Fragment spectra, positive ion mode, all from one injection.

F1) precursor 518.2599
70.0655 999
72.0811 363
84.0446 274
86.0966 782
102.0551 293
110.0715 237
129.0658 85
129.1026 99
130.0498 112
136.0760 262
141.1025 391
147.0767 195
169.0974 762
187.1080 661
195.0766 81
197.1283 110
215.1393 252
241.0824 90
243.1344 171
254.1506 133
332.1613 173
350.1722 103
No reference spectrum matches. No formula scored well. By mass alone: 169.0974 C8H13N2O2+, 86.0966 C5H12N+, 70.0655 C4H8N+. Possible markers: 86.0966 (leucine or isoleucine immonium), 70.0655 (proline immonium). RT = 1.5 min

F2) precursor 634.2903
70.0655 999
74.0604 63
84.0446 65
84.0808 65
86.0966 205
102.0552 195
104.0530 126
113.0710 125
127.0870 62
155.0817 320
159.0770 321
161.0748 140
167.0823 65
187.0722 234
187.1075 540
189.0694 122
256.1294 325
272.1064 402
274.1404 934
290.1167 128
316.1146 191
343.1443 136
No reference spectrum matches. Candidate ion formulas, none certain: C30H44N5O8S+ 0.08. By mass alone: 159.0770 C6H11N2O3+, 155.0817 C7H11N2O2+, 70.0655 C4H8N+. Possible markers: 70.0655 (proline immonium). RT = 1.7 min

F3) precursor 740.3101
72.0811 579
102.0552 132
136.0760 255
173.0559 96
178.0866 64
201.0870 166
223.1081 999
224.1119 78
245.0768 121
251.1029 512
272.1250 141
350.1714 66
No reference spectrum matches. No formula scored well. By mass alone: 136.0760 C8H10NO+, 102.0552 C4H8NO2+, 72.0811 C4H10N+. Possible markers: 136.0760 (tyrosine immonium). RT = 1.9 min

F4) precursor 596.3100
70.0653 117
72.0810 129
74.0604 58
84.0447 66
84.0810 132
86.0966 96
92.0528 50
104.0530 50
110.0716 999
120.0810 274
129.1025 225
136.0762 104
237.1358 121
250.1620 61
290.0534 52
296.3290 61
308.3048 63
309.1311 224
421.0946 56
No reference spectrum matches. No formula scored well. By mass alone: 120.0810 C8H10N+, 110.0716 C5H8N3+, 84.0810 C5H10N+. Possible markers: 120.0810 (phenylalanine immonium), 110.0716 (histidine immonium). RT = 1.3 min

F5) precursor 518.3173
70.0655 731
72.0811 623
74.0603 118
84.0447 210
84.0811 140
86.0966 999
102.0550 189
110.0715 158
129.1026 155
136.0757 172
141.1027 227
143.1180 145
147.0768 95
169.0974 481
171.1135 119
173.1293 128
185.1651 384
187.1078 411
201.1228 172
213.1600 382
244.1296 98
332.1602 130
Tentative composition C23H44N5O8+. Estimated probability 0.52. RT = 1.6 min

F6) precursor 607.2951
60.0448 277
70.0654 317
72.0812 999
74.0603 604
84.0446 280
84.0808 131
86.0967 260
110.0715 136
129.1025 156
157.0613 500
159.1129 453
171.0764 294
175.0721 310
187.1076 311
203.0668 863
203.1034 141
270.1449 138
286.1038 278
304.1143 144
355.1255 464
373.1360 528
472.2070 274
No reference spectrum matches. No formula scored well. By mass alone: 157.0613 C6H9N2O3+, 74.0603 C3H8NO+, 72.0812 C4H10N+. RT = 1.5 min

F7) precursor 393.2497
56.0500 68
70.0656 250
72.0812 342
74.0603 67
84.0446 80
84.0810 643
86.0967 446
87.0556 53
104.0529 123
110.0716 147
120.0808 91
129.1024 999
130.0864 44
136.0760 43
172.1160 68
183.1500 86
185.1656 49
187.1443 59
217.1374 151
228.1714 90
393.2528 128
Likely Val-Lys-Phe, CC(C)C(N)C(=O)NC(CCCCN)C(=O)NC(Cc1ccccc1)C(=O)O or a close isomer (C20H32N4O4, [M+H]+). Estimated probability 0.72. RT = 1.1 min.
Structure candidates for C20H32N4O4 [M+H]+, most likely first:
  Val-Lys-Phe, CC(C)C(N)C(=O)NC(CCCCN)C(=O)NC(Cc1ccccc1)C(=O)O: 0.72
  other: 0.28

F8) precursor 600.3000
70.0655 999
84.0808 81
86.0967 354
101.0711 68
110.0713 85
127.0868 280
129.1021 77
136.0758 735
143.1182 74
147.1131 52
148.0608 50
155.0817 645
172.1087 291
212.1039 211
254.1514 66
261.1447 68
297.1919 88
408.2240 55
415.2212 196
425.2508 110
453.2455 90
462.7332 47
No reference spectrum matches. No formula scored well. By mass alone: 155.0817 C7H11N2O2+, 136.0758 C8H10NO+, 70.0655 C4H8N+. Possible markers: 136.0758 (tyrosine immonium), 70.0655 (proline immonium). RT = 1.5 min

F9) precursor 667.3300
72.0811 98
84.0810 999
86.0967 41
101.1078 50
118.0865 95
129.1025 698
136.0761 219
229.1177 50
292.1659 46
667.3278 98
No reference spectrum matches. Candidate ion formulas, none certain: C30H47N6O11+ 0.09. By mass alone: 136.0761 C8H10NO+, 84.0810 C5H10N+, 72.0811 C4H10N+. Possible markers: 136.0761 (tyrosine immonium), 84.0810 (lysine or pipecolate immonium). RT = 0.7 min

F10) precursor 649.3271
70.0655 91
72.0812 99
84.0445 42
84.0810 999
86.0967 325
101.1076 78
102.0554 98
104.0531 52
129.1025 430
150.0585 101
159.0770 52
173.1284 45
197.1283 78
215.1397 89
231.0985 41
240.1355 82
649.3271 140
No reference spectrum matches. No formula scored well. By mass alone: 86.0967 C5H12N+, 84.0810 C5H10N+, 72.0812 C4H10N+. Possible markers: 86.0967 (leucine or isoleucine immonium), 84.0810 (lysine or pipecolate immonium). RT = 1.9 min

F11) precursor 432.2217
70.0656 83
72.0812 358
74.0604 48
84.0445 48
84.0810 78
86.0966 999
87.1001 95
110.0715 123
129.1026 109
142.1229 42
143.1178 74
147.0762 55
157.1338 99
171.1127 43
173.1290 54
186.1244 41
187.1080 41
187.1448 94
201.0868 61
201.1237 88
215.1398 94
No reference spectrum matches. No formula scored well. By mass alone: 110.0715 C5H8N3+, 86.0966 C5H12N+, 72.0812 C4H10N+. Possible markers: 86.0966 (leucine or isoleucine immonium). RT = 1.5 min

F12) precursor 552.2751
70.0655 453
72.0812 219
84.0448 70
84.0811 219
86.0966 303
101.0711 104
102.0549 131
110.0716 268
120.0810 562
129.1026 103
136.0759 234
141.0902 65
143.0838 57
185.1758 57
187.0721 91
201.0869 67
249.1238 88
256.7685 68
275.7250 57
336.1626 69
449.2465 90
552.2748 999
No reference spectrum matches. No formula scored well. By mass alone: 120.0810 C8H10N+, 86.0966 C5H12N+, 70.0655 C4H8N+. Possible markers: 120.0810 (phenylalanine immonium), 86.0966 (leucine or isoleucine immonium), 70.0655 (proline immonium). RT = 1.4 min

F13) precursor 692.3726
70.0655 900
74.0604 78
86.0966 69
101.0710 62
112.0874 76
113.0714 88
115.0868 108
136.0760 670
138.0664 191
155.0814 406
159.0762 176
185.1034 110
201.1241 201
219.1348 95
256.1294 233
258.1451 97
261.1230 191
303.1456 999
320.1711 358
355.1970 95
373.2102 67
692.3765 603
Ion C31H50N9O9+, likely [M+H]+ of C31H49N9O9; structure open. Estimated probability 0.88. RT = 1.4 min.
Structure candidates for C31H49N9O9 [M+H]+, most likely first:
  CC(C)C(NC(=O)C(NC(=O)CNC(=O)C1CCCN1C(=O)C(CCCNC(=N)N)NC(=O)C(N)Cc1ccc(O)cc1)C(C)O)C(=O)O (in silico): 0.14
  other: 0.86

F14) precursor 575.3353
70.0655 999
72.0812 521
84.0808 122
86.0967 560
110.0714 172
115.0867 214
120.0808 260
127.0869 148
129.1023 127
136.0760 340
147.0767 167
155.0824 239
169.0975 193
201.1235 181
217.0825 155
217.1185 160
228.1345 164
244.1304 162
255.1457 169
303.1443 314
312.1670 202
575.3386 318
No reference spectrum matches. No formula scored well. By mass alone: 86.0967 C5H12N+, 72.0812 C4H10N+, 70.0655 C4H8N+. Possible markers: 86.0967 (leucine or isoleucine immonium), 70.0655 (proline immonium). RT = 1.5 min

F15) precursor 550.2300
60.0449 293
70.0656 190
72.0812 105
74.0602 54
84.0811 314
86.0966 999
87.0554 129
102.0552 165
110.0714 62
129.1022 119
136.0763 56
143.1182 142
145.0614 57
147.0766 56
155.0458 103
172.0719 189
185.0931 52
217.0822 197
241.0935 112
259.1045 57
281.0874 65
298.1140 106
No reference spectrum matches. No formula scored well. By mass alone: 86.0966 C5H12N+, 84.0811 C5H10N+, 60.0449 C2H6NO+. Possible markers: 84.0811 (lysine or pipecolate immonium). RT = 0.9 min

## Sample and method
Organism or sample type: Mus musculus
Instrument: Q Exactive
Sample: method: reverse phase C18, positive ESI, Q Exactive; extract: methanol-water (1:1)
Project: ABX 3D Mouse Plates 1-16
